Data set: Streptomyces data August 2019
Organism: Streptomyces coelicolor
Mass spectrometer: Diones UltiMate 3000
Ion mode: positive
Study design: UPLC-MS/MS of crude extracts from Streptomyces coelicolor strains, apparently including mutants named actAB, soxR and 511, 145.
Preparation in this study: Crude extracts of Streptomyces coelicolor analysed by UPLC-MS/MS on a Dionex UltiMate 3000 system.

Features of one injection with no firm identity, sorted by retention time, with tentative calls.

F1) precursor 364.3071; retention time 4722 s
strong, > 25 %: 87.0449 [C4H7O2+] | medium, 5–25 %: 57.0710 [C4H9+],71.0865 [C5H11+],85.1020 [C6H13+]
What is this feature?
Ion formula probably C19H42NO5+. (p = 0.83)

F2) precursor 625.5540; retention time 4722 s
strong, > 25 %: 70.0661 [C4H8N+],115.0871 [C5H11N2O+] | medium, 5–25 %: 116.0710 [C5H10NO2+],347.3058,365.3166 [C22H41N2O2+],366.3006 [C22H40NO3+],383.3275 [C22H43N2O3+] | weak, ≤ 5 %: 133.0974,141.0660,357.3109 [C20H41N2O3+]
What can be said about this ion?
Ion C37H73N2O5+, likely [M+H]+ of C37H72N2O5; structure open. Likely class: Carboxylic acids and derivatives. (p = 1.00).
Ranked candidates for C37H72N2O5 [M+H]+: Ornithine-containing lipid, CC(C)CCCCCCCCCCCC(=O)OC(CCCCCCCCCCCC(C)C)CC(=O)NC(CCCN)C(=O)O 0.19; CCCCCCCCCCCCCCC(CC(=O)NC(CCCN)C(=O)O)OC(=O)CCCCCCCCCCCC(C)C (in silico) 0.05; not listed 0.76

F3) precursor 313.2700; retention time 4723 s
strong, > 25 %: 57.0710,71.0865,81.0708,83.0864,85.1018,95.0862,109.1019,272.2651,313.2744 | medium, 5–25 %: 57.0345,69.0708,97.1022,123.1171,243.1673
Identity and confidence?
Low-mass fragments fit 109.1019 C8H13+, 97.1022 C7H13+, 95.0862 C7H11+, 85.1018 C6H13+, 83.0864 C6H11+, 81.0708 C6H9+, 71.0865 C5H11+, 69.0708 C5H9+, 57.0345 C3H5O+.

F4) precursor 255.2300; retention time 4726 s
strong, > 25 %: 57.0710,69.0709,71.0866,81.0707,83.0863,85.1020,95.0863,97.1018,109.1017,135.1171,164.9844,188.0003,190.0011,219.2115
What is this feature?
No annotation.

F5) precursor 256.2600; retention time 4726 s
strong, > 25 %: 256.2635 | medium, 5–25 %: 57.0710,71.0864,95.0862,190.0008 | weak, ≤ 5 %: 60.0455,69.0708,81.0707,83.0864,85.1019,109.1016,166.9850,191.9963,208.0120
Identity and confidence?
Unknown.

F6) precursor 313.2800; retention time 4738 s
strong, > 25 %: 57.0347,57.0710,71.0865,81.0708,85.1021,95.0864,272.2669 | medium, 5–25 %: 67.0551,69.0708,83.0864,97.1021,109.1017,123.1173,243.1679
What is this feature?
Low-mass fragments fit 109.1017 C8H13+, 97.1021 C7H13+, 95.0864 C7H11+, 85.1021 C6H13+, 83.0864 C6H11+, 81.0708 C6H9+, 71.0865 C5H11+, 69.0708 C5H9+, 67.0551 C5H7+.

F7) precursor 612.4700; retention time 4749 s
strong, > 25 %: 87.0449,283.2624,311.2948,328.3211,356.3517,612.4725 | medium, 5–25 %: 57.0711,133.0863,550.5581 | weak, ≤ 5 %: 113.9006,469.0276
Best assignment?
Ranked ion formulas (unconfirmed): C31H66NO10+ 0.40. Low-mass fragments fit 87.0449 C4H7O2+.

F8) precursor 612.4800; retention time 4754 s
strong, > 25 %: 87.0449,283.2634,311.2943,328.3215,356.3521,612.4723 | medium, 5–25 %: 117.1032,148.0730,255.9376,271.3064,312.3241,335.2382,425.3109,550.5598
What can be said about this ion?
Ranked ion formulas (unconfirmed): C42H62NO2+ 0.61. Under C42H62NO2+: peaks explained: 356.3521 C22H46NO2+, 335.2382 C24H31O+, 328.3215 C20H42NO2+, 311.2943 C20H39O2+, 283.2634 C18H35O2+, 87.0449 C4H7O2+.

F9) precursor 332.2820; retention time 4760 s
strong, > 25 %: 139.1120 [C9H15O+],203.1279 [C10H19O4+] | medium, 5–25 %: 81.0708 [C6H9+],121.1014 [C9H13+],149.0961 [C10H13O+],157.1226 [C9H17O2+],167.1070 [C10H15O2+],185.1172,259.1908 [C14H27O4+ (C4H11N lost)]
Identity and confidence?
Likely Dibutyl sebacate, CCCCOC(=O)CCCCCCCCC(=O)OCCCC (C18H34O4, [M+NH4]+). Likely class: Fatty Acyls. (p = 0.76).
Ranked candidates for C18H34O4 [M+NH4]+: Dibutyl sebacate, CCCCOC(=O)CCCCCCCCC(=O)OCCCC 0.76; 1-O-butyl 10-O-(2-methylpropyl) decanedioate, CCCCOC(=O)CCCCCCCCC(=O)OCC(C)C 0.03; not listed 0.21

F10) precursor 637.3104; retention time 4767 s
strong, > 25 %: 337.0237 [C11H15O8P2+],393.0862 [C15H23O8P2+],525.1808 [C25H35O8P2+],581.2430 [C29H43O8P2+ (C4H8 lost)] | medium, 5–25 %: 57.0710 [C4H9+],83.0501 [C5H7O+],147.1169 [C11H15+],239.0468 [C11H12O4P+],469.1187 [C21H27O8P2+] | weak, ≤ 5 %: 637.3045 [C33H51O8P2+ (precursor)]
Annotation?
Tentatively CC(C)(C)c1ccc(OP2(=O)OCC3(CO2)COP(=O)(Oc2ccc(C(C)(C)C)cc2C(C)(C)C)OC3)c(C(C)(C)C)c1 (C33H50O8P2, [M+H]+). Likely class: Organic phosphoric acids and derivatives. (p = 0.65).
Ranked candidates for C33H50O8P2 [M+H]+: CC(C)(C)c1ccc(OP2(=O)OCC3(CO2)COP(=O)(Oc2ccc(C(C)(C)C)cc2C(C)(C)C)OC3)c(C(C)(C)C)c1 0.65; not listed 0.35

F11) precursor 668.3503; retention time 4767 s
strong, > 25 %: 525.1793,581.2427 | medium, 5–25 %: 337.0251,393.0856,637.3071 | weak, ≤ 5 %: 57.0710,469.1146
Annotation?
Ranked ion formulas (unconfirmed): C34H54NO10S+ 0.14. Losses from the precursor: CH5N to 637.3071.

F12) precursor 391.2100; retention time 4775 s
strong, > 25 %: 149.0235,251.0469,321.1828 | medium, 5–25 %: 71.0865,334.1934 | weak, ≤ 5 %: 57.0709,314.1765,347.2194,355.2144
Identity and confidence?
Ion formula probably C17H31N2O8+. This spectrum alone may not be enough to confirm it.

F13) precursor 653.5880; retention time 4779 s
strong, > 25 %: 70.0660 [C4H8N+],115.0871 [C5H11N2O+] | medium, 5–25 %: 116.0710 [C5H10NO2+],204.2220,365.3181 [C22H41N2O2+],383.3303
Which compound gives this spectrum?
Ion C39H77N2O5+, likely [M+H]+ of C39H76N2O5; structure open. Likely class: Carboxylic acids and derivatives. (p = 0.99).
Ranked candidates for C39H76N2O5 [M+H]+: CCCCCCCCCCCCCCCCC(=O)OC(CCCCCCCC)CCCCCCCC(=O)NC(CCCN)C(=O)O 0.10; CC(C)CCCCCCCCCCCCCC(=O)OC(CCCCCCCCCCCC(C)C)CC(=O)NC(CCCN)C(=O)O (in silico) 0.06; CCCCCCCCCCCCCCCCC(=O)OC(CCCCCCCCCCCCCC)CC(=O)NC(CCCN)C(=O)O 0.05; not listed 0.79

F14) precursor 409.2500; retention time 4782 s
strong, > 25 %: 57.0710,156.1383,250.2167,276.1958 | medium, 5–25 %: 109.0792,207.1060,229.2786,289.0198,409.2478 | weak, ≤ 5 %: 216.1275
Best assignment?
Ranked ion formulas (unconfirmed): C25H33N2O3+ 0.67. Top candidate: [M+H]+ of C25H32N2O3. Under C25H33N2O3+: peaks explained: 276.1958 C17H26NO2+, 250.2167 C16H28NO+, 156.1383 C9H18NO+, 57.0710 C4H9+.

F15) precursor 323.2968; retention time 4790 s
strong, > 25 %: 69.0707 [C5H9+],83.0867 [C6H11+],97.1016 [C7H13+],263.2388 [C18H31O+ (C3H8O lost)],282.2210 | medium, 5–25 %: 55.0555,57.0712,81.0710 [C6H9+],95.0863 [C7H11+],109.1021 [C8H13+],111.1178 [C8H15+],133.1020 [C10H13+],147.1174 [C11H15+],245.2279 [C18H29+ (C3H10O2 lost)]
What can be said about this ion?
Ion formula C21H39O2+; adduct and structure open. (p = 0.92)

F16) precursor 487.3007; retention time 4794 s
strong, > 25 %: 375.1719 [C21H28O4P+],431.2351 [C25H36O4P+ (C4H8 lost)] | medium, 5–25 %: 57.0710 [C4H9+],319.1090 [C17H20O4P+],487.2971 [C29H44O4P+ (precursor)] | weak, ≤ 5 %: 296.2815,406.1217,418.0807
What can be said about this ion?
Ion C29H44O4P+, likely [M+H]+ of C29H43O4P; structure open. Likely class: Organic phosphoric acids and derivatives. (p = 0.90).
Ranked candidates for C29H43O4P [M+H]+: CC(C)(C)c1cc2c(c(C(C)(C)C)c1)OP(=O)(O)Oc1c(cc(C(C)(C)C)cc1C(C)(C)C)C2 0.32; CC(C)(C)c1ccc2c(C(C)(C)C)c1Cc1c(C(C)(C)C)ccc(c1C(C)(C)C)OP(=O)(O)O2 0.04; COP1(=O)Oc2c(cc(C(C)(C)C)cc2C(C)(C)C)-c2cc(C(C)(C)C)cc(C(C)(C)C)c2O1 0.04; CC(C)(C)c1cc2c(c(C(C)(C)C)c1)Cc1c(cc(C(C)(C)C)cc1C(C)(C)C)OP(=O)(O)O2 0.04; not listed 0.56

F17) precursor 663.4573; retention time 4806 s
strong, > 25 %: 439.2055 [C26H32O4P+],495.2665 [C30H40O4P+],551.3277 [C34H48O4P+] | weak, ≤ 5 %: 58.9955,59.0501 [C3H7O+],83.0884,223.2763,227.0705,227.8875,331.0446,441.4921
Which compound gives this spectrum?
Likely Tris(2,4-di-tert-butylphenyl)phosphate, CC(C)(C)c1ccc(OP(=O)(Oc2ccc(C(C)(C)C)cc2C(C)(C)C)Oc2ccc(C(C)(C)C)cc2C(C)(C)C)c(C(C)(C)C)c1 (C42H63O4P, [M+H]+). (p = 0.77).
Ranked candidates for C42H63O4P [M+H]+: Tris(2,4-di-tert-butylphenyl)phosphate, CC(C)(C)c1ccc(OP(=O)(Oc2ccc(C(C)(C)C)cc2C(C)(C)C)Oc2ccc(C(C)(C)C)cc2C(C)(C)C)c(C(C)(C)C)c1 0.77; tris(3,5-ditert-butylphenyl) phosphate, CC(C)(C)c1cc(OP(=O)(Oc2cc(C(C)(C)C)cc(C(C)(C)C)c2)Oc2cc(C(C)(C)C)cc(C(C)(C)C)c2)cc(C(C)(C)C)c1 0.04; not listed 0.19

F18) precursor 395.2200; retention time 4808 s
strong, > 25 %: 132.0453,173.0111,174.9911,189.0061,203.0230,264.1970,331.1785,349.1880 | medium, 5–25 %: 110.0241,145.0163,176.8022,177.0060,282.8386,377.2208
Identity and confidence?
Ranked ion formulas (unconfirmed): C20H31N2O6+ 0.18. Low-mass fragments fit 110.0241 C5H4NO2+.

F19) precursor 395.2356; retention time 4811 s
strong, > 25 %: 132.0448 [C8H6NO+],234.1857 [C15H24NO+],264.1956 [C16H26NO2+] | medium, 5–25 %: 73.8907,108.9839,164.0707 [C9H10NO2+],242.0712,262.1795 [C16H24NO2+],377.2231 [C24H29N2O2+ (H2O lost)],393.2615,395.2375 [C24H31N2O3+ (precursor)]
Annotation?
Ion formula probably C24H31N2O3+. (p = 0.80)

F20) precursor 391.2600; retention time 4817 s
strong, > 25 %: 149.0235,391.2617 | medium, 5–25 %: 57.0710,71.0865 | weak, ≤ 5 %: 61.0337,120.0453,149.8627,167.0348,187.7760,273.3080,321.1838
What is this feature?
Ranked ion formulas (unconfirmed): C22H35N2O4+ 0.39. Low-mass fragments fit 71.0865 C5H11+, 57.0710 C4H9+.

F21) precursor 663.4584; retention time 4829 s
strong, > 25 %: 439.2048 [C26H32O4P+],495.2669 [C30H40O4P+],551.3312 [C34H48O4P+] | medium, 5–25 %: 383.1418 [C22H24O4P+] | weak, ≤ 5 %: 57.0709,60.9755,78.9137,160.8184,255.0089,329.1637,361.3370,539.7018,545.3449
Annotation?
Likely Tris(2,4-di-tert-butylphenyl)phosphate, CC(C)(C)c1ccc(OP(=O)(Oc2ccc(C(C)(C)C)cc2C(C)(C)C)Oc2ccc(C(C)(C)C)cc2C(C)(C)C)c(C(C)(C)C)c1 (C42H63O4P, [M+H]+). Likely class: Organic phosphoric acids and derivatives. (p = 0.77).
Ranked candidates for C42H63O4P [M+H]+: Tris(2,4-di-tert-butylphenyl)phosphate, CC(C)(C)c1ccc(OP(=O)(Oc2ccc(C(C)(C)C)cc2C(C)(C)C)Oc2ccc(C(C)(C)C)cc2C(C)(C)C)c(C(C)(C)C)c1 0.77; tris(3,5-ditert-butylphenyl) phosphate, CC(C)(C)c1cc(OP(=O)(Oc2cc(C(C)(C)C)cc(C(C)(C)C)c2)Oc2cc(C(C)(C)C)cc(C(C)(C)C)c2)cc(C(C)(C)C)c1 0.04; not listed 0.19

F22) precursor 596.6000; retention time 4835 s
strong, > 25 %: 59.0502 [C3H7O+],311.2948 [C20H39O2+],312.3255 [C20H42NO+],340.3563,596.5995 [C38H78NO3+ (precursor)] | medium, 5–25 %: 57.0346 [C3H5O+],73.0295 [C3H5O2+],103.0756 [C5H11O2+],115.0758 [C6H11O2+],117.0916 [C6H13O2+],173.1176 [C9H17O3+],271.0590,283.2632 [C18H35O2+],519.0074
Which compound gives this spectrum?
Ion formula probably C38H78NO3+. (p = 0.85)

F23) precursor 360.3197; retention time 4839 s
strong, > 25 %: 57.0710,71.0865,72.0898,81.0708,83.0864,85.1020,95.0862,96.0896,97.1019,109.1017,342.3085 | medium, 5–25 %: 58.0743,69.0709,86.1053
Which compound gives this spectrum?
A weak lead: MG 18:0, C21H42O4, [M+H]+. What was isolated is the M+1 isotope of that ion. (p = 0.68)

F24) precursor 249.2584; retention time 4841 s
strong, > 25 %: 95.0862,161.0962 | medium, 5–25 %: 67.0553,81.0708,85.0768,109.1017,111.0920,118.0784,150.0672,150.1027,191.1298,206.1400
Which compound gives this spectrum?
Ion formula probably C18H33+. Another ion of the same compound would help confirm this. Much of the strong signal is not assigned to this ion.

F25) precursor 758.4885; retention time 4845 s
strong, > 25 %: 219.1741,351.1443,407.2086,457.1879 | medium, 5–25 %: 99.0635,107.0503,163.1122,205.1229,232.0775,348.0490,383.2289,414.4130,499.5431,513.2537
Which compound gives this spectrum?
Ranked ion formulas (unconfirmed): C43H68NO10+ 0.30. Low-mass fragments fit 107.0503 C7H7O+.

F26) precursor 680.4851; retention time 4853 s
strong, > 25 %: 495.2666 [C30H40O4P+],551.3282 [C34H48O4P+] | medium, 5–25 %: 59.0502 [C3H7O+],439.2042 [C26H32O4P+],607.3910 [C38H56O4P+ (C4H11N lost)]
Which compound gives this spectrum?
Tentatively Tris(2,4-di-tert-butylphenyl)phosphate, CC(C)(C)c1ccc(OP(=O)(Oc2ccc(C(C)(C)C)cc2C(C)(C)C)Oc2ccc(C(C)(C)C)cc2C(C)(C)C)c(C(C)(C)C)c1 (C42H63O4P, [M+NH4]+). Likely class: Organic phosphoric acids and derivatives. (p = 0.63).
Ranked candidates for C42H63O4P [M+NH4]+: Tris(2,4-di-tert-butylphenyl)phosphate, CC(C)(C)c1ccc(OP(=O)(Oc2ccc(C(C)(C)C)cc2C(C)(C)C)Oc2ccc(C(C)(C)C)cc2C(C)(C)C)c(C(C)(C)C)c1 0.63; not listed 0.37

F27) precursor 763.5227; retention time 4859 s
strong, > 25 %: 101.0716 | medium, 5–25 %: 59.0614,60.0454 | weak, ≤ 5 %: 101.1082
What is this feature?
Low-mass fragments fit 101.0716 C4H9N2O+, 60.0454 C2H6NO+, 59.0614 C2H7N2+.

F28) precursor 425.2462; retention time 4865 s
strong, > 25 %: 238.2168 [C15H28NO+],264.1951 [C16H26NO2+] | medium, 5–25 %: 160.0400 [C9H6NO2+],188.0348 [C10H6NO3+],425.2441 [C25H33N2O4+ (precursor)] | weak, ≤ 5 %: 57.0708 [C4H9+],125.9007,238.2393,270.7843,292.1903 [C17H26NO3+]
What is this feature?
Ion formula probably C25H33N2O4+. (p = 0.66)

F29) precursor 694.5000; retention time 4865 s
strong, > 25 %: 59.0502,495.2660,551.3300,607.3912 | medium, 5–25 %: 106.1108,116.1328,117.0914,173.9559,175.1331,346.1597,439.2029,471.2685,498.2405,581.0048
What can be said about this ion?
Ranked ion formulas (unconfirmed): C43H69NO4P+ 0.14. Low-mass fragments fit 59.0502 C3H7O+.
